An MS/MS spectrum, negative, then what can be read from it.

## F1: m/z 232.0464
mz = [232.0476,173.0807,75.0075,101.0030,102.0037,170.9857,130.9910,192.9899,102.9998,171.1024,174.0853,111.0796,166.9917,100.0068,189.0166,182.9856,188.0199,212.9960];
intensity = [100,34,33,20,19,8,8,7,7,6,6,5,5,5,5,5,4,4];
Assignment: Formula: undetermined. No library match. Observed at 9.2 min. Energy setting: 30.

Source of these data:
Source: Homo sapiens
MS platform: Agilent 6545 QTOF
Sample: extract: 80% methanol; material: breast cancer cells; genotype: KDM2B knockdown (shKDM2B); strain: MDA-MB-231; chromatography: Reversed phase; Agilent InfityLab Poroshell 120 SB-C18 (100 x 2.1mm, 2.7um)
Dataset: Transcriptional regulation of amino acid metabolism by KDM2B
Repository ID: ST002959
